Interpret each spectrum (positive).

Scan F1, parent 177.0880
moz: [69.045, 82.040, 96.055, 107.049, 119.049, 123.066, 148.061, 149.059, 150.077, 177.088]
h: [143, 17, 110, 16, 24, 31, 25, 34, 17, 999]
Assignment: Tentative composition C7H9N6+. Retention time: 3.8 min.
Peak assignments: 177.088 C7H9N6+ precursor; 150.077 C6H8N5+ (HCN lost); 148.061 C6H6N5+ (CH3N lost); 123.066 C5H7N4+ (C2H2N2 lost); 96.055 C4H6N3+ (C3H3N3 lost); 82.040 C3H4N3+ (C4H5N3 lost); 69.045 C3H5N2+ (C4H4N4 lost)

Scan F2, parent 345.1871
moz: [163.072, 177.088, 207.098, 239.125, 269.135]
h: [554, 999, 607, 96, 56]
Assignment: Unassigned. Retention time: 3.8 min.

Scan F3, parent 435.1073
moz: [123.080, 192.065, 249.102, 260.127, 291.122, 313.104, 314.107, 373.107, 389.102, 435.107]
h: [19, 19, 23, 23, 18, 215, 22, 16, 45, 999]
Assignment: Likely Sumalarin C, CC1CCCC(SCC(O)C(=O)O)CC(=O)c2c(O)cc(O)cc2CC(=O)O1 or a close isomer (C19H24O8S, [M+Na]+). Likely class: Macrolides and analogues. Retention time: 3.8 min.
Possible structures for C19H24O8S [M+Na]+ (probability): Sumalarin C, CC1CCCC(SCC(O)C(=O)O)CC(=O)c2c(O)cc(O)cc2CC(=O)O1: 0.36; none of these: 0.64
Peak assignments: 435.107 C19H24NaO8S+ precursor; 389.102 C18H22NaO6S+ (CH2O2 lost); 373.107 C18H22NaO5S+ (CH2O3 lost); 313.104 C16H18NaO5+ (C3H6O3S lost); 291.122 C16H19O5+ (C3H5NaO3S lost); 123.080 C8H11O+

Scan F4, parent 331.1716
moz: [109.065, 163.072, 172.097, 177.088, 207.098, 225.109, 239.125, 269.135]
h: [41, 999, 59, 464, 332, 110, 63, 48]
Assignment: Tentative composition C12H23N6O5+. Retention time: 3.8 min.
Possible structures (probability): COCN(COC)c1nc(NC=O)nc(N(COC)COC)n1 as [M+H]+: 0.08; COCN(CO)c1nc(N(CO)COC)nc(N(CO)COC)n1 as [M+H-H2O]+: 0.06; COCN(CO)c1nc(N(CO)CO)nc(N(COC)COC)n1 as [M+H-H2O]+: 0.03; none of these: 0.83
Peak assignments: 269.135 C10H17N6O3+ (C2H6O2 lost); 239.125 C9H15N6O2+ (C3H8O3 lost); 225.109 C8H13N6O2+ (C4H10O3 lost); 177.088 C7H9N6+ (C5H14O5 lost); 172.097 C8H14NO3+ (C4H9N5O2 lost); 163.072 C6H7N6+ (C6H16O5 lost); 109.065 C7H9O+

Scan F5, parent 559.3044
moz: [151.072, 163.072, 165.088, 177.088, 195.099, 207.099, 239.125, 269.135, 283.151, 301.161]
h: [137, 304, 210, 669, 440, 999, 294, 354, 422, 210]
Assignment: Unassigned. Retention time: 3.8 min.

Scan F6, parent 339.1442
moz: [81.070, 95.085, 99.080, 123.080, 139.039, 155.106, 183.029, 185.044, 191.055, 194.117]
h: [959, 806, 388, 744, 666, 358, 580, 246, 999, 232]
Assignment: Tentative composition C17H23O7+. Retention time: 3.8 min.
Peak assignments: 191.055 C7H11O6+ (C10H12O lost); 185.044 C8H9O5+ (C9H14O2 lost); 183.029 C8H7O5+ (C9H16O2 lost); 155.106 C9H15O2+ (C8H8O5 lost); 139.039 C7H7O3+; 123.080 C8H11O+; 99.080 C6H11O+; 95.085 C7H11+; 81.070 C6H9+

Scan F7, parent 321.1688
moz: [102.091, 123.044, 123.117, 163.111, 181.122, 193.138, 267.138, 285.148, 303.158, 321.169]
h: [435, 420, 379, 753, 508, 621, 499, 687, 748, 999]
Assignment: Neutral losses: H2O to 303.158, 2 H2O to 285.148, 3 H2O to 267.138. Fragments with one fitting formula: 163.111 C11H15O+, 123.117 C9H15+, 123.044 C7H7O2+, 102.091 C5H12NO+. Retention time: 3.9 min.

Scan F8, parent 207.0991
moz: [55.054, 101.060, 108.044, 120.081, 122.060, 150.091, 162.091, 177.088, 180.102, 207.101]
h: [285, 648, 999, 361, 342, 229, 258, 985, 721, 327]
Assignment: Neutral losses: CH2O to 177.088. Fragments with one fitting formula: 150.091 C9H12NO+, 101.060 C5H9O2+, 55.054 C4H7+. Retention time: 3.9 min.

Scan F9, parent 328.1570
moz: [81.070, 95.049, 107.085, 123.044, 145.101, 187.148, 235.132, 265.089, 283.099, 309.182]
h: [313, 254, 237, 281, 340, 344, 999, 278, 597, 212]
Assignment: Tentative composition C16H26NO4S+. Retention time: 3.9 min.
Peak assignments: 283.099 C14H19O4S+ (C2H7N lost); 265.089 C14H17O3S+ (C2H9NO lost); 235.132 C14H19O3+ (C2H7NOS lost); 187.148 C14H19+ (C2H7NO4S lost); 145.101 C11H13+ (C5H13NO4S lost); 123.044 C7H7O2+; 107.085 C8H11+; 95.049 C6H7O+; 81.070 C6H9+

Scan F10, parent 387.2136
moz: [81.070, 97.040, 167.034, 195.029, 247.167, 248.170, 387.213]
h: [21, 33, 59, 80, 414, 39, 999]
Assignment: C21H32NaO5+; most likely C21H32O5 as [M+Na]+. No structure assigned. Retention time: 3.9 min.
Peak assignments: 387.213 C21H32NaO5+ precursor; 247.167 C14H24NaO2+ (C7H8O3 lost); 195.029 C9H7O5+ (C12H25Na lost); 167.034 C8H7O4+; 81.070 C6H9+

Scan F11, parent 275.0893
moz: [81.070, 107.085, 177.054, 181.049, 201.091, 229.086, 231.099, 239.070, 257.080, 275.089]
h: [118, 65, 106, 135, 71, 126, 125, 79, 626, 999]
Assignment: Tentative composition C13H16NaO5+. This ion alone may not settle the call. Retention time: 3.9 min.

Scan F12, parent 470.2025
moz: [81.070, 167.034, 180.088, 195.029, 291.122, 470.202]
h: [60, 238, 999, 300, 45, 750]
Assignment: Fragments with one fitting formula: 81.070 C6H9+. Retention time: 3.9 min.

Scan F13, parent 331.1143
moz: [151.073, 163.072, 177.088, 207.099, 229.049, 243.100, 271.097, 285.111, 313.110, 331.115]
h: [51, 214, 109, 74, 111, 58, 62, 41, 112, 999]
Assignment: Tentative composition C16H20NaO6+. Retention time: 3.9 min.
Peak assignments: 331.115 C16H20NaO6+ precursor; 271.097 C16H15O4+ (H5NaO2 lost); 229.049 C13H9O4+ (C3H11NaO2 lost); 207.099 C10H16NaO3+ (C6H4O3 lost); 177.088 C9H14NaO2+ (C7H6O4 lost); 163.072 C8H12NaO2+ (C8H8O4 lost); 151.073 C7H12NaO2+ (C9H8O4 lost)

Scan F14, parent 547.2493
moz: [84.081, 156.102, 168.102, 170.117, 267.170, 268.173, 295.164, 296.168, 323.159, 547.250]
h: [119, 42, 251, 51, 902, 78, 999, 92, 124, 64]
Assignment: Candidate ion formulas, none certain: C24H39N2O12+ 0.83. The first would be C24H38N2O12 as [M+H]+. Under C24H39N2O12+: main product ions: 323.159 C16H23N2O5+, 295.164 C15H23N2O4+, 267.170 C14H23N2O3+, 170.117 C9H16NO2+, 168.102 C9H14NO2+, 156.102 C8H14NO2+, 84.081 C5H10N+. Retention time: 3.9 min.

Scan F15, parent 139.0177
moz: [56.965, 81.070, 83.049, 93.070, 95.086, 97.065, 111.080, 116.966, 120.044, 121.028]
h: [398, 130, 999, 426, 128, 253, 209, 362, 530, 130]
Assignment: Probably not a sample metabolite as such: calcium adduct ion, CaC4H7N2O+. A better scan would help confirm this. Retention time: 3.9 min.

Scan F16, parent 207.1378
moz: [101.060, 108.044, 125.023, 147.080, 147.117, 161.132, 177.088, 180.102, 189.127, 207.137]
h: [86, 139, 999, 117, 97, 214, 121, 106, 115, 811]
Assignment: Composition C13H19O2+; not identified further. Retention time: 3.9 min.

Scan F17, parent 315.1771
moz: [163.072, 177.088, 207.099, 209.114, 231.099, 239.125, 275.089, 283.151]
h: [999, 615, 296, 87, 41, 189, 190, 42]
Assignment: Tentative composition C12H23N6O4+. This ion alone may not settle the call. Retention time: 3.9 min.
Peak assignments: 283.151 C11H19N6O3+ (CH4O lost); 239.125 C9H15N6O2+ (C3H8O2 lost); 231.099 C10H11N6O+ (C2H12O3 lost); 209.114 C8H13N6O+ (C4H10O3 lost); 163.072 C6H7N6+ (C6H16O4 lost)

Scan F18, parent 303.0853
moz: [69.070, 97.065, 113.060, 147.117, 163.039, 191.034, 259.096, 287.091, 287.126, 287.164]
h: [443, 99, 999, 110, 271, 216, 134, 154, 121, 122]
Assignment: Composition C16H15O6+; not identified further. A better scan would help confirm this. Retention time: 3.9 min.
Peak assignments: 259.096 C15H15O4+ (CO2 lost); 191.034 C10H7O4+ (C6H8O2 lost); 163.039 C9H7O3+ (C7H8O3 lost); 113.060 C6H9O2+ (C10H6O4 lost); 97.065 C6H9O+; 69.070 C5H9+

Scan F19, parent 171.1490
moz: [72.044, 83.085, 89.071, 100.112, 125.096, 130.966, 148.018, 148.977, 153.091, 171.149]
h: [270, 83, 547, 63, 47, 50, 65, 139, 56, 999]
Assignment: Tentatively 3-Cyclohexyl-1,1-dimethylurea, CN(C)C(=O)NC1CCCCC1 (C9H18N2O, [M+H]+). Retention time: 4.0 min.
Possible structures for C9H18N2O [M+H]+ (probability): 3-Cyclohexyl-1,1-dimethylurea, CN(C)C(=O)NC1CCCCC1: 0.51; none of these: 0.49
Peak assignments: 171.149 C9H19N2O+ precursor; 125.096 C8H13O+ (CH6N2 lost); 100.112 C6H14N+ (C3H5NO lost); 89.071 C3H9N2O+ (C6H10 lost); 83.085 C6H11+ (C3H8N2O lost); 72.044 C3H6NO+ (C6H13N lost)

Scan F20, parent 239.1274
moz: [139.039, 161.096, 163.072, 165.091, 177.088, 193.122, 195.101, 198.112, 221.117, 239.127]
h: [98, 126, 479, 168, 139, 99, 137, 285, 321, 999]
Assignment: C13H19O4+; most likely C13H18O4 as [M+H]+. No structure assigned. Retention time: 4.0 min.
Possible structures for C13H18O4 [M+H]+ (probability): 9-Hydroxylarone, CCC(O)C=C(C)c1cc(OC)c(C)c(=O)o1: 0.08; COc1cc(C=CC(C)C(C)O)oc(=O)c1C (in silico): 0.07; Penpolonin B, CC(=CC(C)CCO)c1cc(O)c(C)c(=O)o1: 0.04; COc1cc(C(C)=CCC(C)O)oc(=O)c1C (in silico): 0.03; COc1cc(=O)oc(C=CC(C)C(C)O)c1C (in silico): 0.03; none of these: 0.75
Peak assignments: 239.127 C13H19O4+ precursor; 221.117 C13H17O3+ (H2O lost); 195.101 C11H15O3+ (C2H4O lost); 193.122 C12H17O2+ (CH2O2 lost); 165.091 C10H13O2+ (C3H6O2 lost); 161.096 C11H13O+ (C2H6O3 lost); 139.039 C7H7O3+ (C6H12O lost)

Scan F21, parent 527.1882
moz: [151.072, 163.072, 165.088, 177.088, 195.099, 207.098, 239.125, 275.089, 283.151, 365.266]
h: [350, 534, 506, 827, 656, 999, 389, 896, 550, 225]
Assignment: Tentative composition C26H32NaO10+. Retention time: 4.0 min.
Peak assignments: 283.151 C13H24NaO5+; 275.089 C13H16NaO5+; 239.125 C11H20NaO4+; 207.098 C10H16NaO3+; 195.099 C9H16NaO3+; 177.088 C9H14NaO2+; 165.088 C8H14NaO2+; 163.072 C8H12NaO2+; 151.072 C7H12NaO2+

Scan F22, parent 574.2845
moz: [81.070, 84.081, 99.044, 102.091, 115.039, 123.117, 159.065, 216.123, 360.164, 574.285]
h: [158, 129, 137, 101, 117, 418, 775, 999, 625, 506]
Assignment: Tentative composition C27H44NO12+. Retention time: 4.0 min.
Peak assignments: 574.285 C27H44NO12+ precursor; 360.164 C16H26NO8+; 216.123 C10H18NO4+; 159.065 C7H11O4+; 123.117 C9H15+; 115.039 C5H7O3+; 102.091 C5H12NO+; 99.044 C5H7O2+; 84.081 C5H10N+; 81.070 C6H9+

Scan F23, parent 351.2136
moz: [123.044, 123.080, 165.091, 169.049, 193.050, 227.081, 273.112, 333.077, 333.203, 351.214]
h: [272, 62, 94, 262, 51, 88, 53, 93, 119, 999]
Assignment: Tentative composition C18H32NaO5+. A better scan would help confirm this. Retention time: 4.0 min.
Peak assignments: 351.214 C18H32NaO5+ precursor; 333.203 C18H30NaO4+ (H2O lost); 169.049 C8H9O4+ (C10H23NaO lost); 165.091 C10H13O2+ (C8H19NaO3 lost); 123.080 C8H11O+; 123.044 C7H7O2+

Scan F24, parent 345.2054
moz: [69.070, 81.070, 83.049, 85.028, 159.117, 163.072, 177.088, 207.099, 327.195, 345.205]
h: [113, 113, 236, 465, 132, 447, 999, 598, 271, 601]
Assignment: Composition C21H29O4+; not identified further. A better scan would help confirm this. Retention time: 4.0 min.

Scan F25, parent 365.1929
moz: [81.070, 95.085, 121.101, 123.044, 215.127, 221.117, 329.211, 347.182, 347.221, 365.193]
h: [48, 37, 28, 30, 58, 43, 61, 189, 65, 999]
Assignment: C18H30NaO6+; most likely C18H30O6 as [M+Na]+. No structure assigned. A better scan would help confirm this. Retention time: 4.0 min.
Possible structures for C18H30O6 [M+Na]+ (probability): 2,3-Dinor-TXB2 (LMFA03030003), CCCCCC(O)C=CC1OC(O)CC(O)C1CC=CCC(=O)O: 0.13; 2,3-Dinor-6-keto-prostaglandin F1 a, CCCCCC(O)C=CC1C(O)CC(O)C1CC(=O)CCC(=O)O: 0.05; CCC=CCC1OC(C(O)C=CC(O)CCCCC(=O)O)CC1O: 0.03; CCC(O)C=CC1OC(C(O)CC=CCCCCC(=O)O)CC1O (in silico): 0.03; none of these: 0.76
Peak assignments: 365.193 C18H30NaO6+ precursor; 347.182 C18H28NaO5+ (H2O lost); 221.117 C13H17O3+ (C5H13NaO3 lost); 215.127 C11H19O4+ (C7H11NaO2 lost); 123.044 C7H7O2+; 121.101 C9H13+; 95.085 C7H11+; 81.070 C6H9+

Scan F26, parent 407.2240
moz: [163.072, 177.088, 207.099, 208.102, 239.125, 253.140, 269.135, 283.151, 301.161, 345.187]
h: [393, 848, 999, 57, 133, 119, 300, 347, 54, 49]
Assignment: C15H31N6O7+; most likely C15H30N6O7 as [M+H]+. No structure assigned. Retention time: 4.0 min.
Possible structures for C15H30N6O7 [M+H]+ (probability): COCOCN(COC)c1nc(N(CO)COC)nc(N(COC)COC)n1: 0.49; none of these: 0.51
Peak assignments: 345.187 C13H25N6O5+ (C2H6O2 lost); 301.161 C11H21N6O4+ (C4H10O3 lost); 207.099 C8H11N6O+; 177.088 C7H9N6+; 163.072 C6H7N6+

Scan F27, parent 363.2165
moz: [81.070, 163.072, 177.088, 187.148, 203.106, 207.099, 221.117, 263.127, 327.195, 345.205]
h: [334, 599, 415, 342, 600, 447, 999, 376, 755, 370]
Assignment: C21H31O5+; most likely C21H30O5 as [M+H]+. No structure assigned. Retention time: 4.0 min.
Possible structures for C21H30O5 [M+H]+ (probability): 17,21-dihydroxy-5beta-pregnane-3,11,20-trione, CC12CCC(=O)CC1CCC1C2C(=O)CC2(C)C1CCC2(O)C(=O)CO: 0.31; none of these: 0.69
Peak assignments: 345.205 C21H29O4+ (H2O lost); 327.195 C21H27O3+ (2 H2O lost); 263.127 C15H19O4+ (C6H12O lost); 221.117 C13H17O3+ (C8H14O2 lost); 203.106 C13H15O2+ (C8H16O3 lost); 187.148 C14H19+ (C7H12O5 lost); 81.070 C6H9+

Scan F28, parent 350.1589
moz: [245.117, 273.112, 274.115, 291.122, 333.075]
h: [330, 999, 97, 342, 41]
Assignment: Tentative composition C18H24NO6+. Retention time: 4.1 min.
Peak assignments: 291.122 C16H19O5+ (C2H5NO lost); 273.112 C16H17O4+ (C2H7NO2 lost); 245.117 C15H17O3+ (C3H7NO3 lost)

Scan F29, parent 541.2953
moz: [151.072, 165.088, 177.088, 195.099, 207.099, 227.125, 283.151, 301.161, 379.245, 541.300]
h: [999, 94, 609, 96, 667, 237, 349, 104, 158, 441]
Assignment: Tentative composition C26H46NaO10+. A better scan would help confirm this. Retention time: 4.1 min.
Peak assignments: 541.300 C26H46NaO10+ precursor; 379.245 C20H36NaO5+ (C6H10O5 lost); 301.161 C13H26NaO6+; 283.151 C13H24NaO5+; 227.125 C10H20NaO4+; 207.099 C10H16NaO3+; 195.099 C9H16NaO3+; 177.088 C9H14NaO2+; 165.088 C8H14NaO2+; 151.072 C7H12NaO2+

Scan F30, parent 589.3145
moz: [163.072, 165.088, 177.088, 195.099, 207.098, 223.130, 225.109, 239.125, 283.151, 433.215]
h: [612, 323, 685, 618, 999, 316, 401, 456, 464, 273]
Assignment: No annotation. Retention time: 4.1 min.

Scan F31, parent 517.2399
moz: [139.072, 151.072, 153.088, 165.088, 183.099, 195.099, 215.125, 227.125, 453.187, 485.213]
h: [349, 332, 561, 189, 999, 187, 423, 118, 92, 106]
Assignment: Tentative composition C26H38NaO9+. This ion alone may not settle the call. Retention time: 4.1 min.
Peak assignments: 485.213 C25H34NaO8+ (CH4O lost); 227.125 C10H20NaO4+; 215.125 C9H20NaO4+; 195.099 C9H16NaO3+; 183.099 C8H16NaO3+; 165.088 C8H14NaO2+; 153.088 C7H14NaO2+; 151.072 C7H12NaO2+; 139.072 C6H12NaO2+

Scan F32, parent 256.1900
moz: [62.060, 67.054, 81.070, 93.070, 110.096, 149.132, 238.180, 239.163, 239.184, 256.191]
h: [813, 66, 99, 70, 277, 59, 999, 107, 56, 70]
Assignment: A weak lead: NAE 12:2;O, C14H25NO3, [M+H]+. Retention time: 4.1 min.
Peak assignments: 256.191 C14H26NO3+ precursor; 239.163 C14H23O3+ (NH3 lost); 238.180 C14H24NO2+ (H2O lost); 149.132 C11H17+ (C3H9NO3 lost); 110.096 C7H12N+ (C7H14O3 lost); 93.070 C7H9+ (C7H17NO3 lost); 81.070 C6H9+ (C8H17NO3 lost); 67.054 C5H7+ (C9H19NO3 lost); 62.060 C2H8NO+ (C12H18O2 lost)

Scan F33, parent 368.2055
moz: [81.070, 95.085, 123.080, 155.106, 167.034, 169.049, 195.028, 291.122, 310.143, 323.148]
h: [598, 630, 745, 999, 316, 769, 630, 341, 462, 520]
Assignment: Tentative composition C19H30NO6+. Retention time: 4.1 min.
Peak assignments: 323.148 C17H23O6+ (C2H7N lost); 291.122 C16H19O5+ (C3H11NO lost); 195.028 C9H7O5+ (C10H23NO lost); 169.049 C8H9O4+ (C11H21NO2 lost); 167.034 C8H7O4+; 155.106 C9H15O2+; 123.080 C8H11O+; 95.085 C7H11+; 81.070 C6H9+

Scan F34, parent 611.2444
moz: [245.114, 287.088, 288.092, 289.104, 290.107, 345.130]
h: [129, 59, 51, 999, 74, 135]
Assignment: Tentative composition C31H40NaO11+. Retention time: 4.2 min.
Peak assignments: 345.130 C17H22NaO6+; 289.104 C14H18NaO5+; 287.088 C14H16NaO5+; 245.114 C13H18NaO3+

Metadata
Sample origin: Alternaria
Mass spectrometer: Q Exactive
Run details: method: C18 reverse phase, positive ESI, Q Exactive; time: 3 weeks; extract: ethyl acetate; material: fungal culture extract
Dataset: Chemical and Genetic Fungal Diversity
Accession: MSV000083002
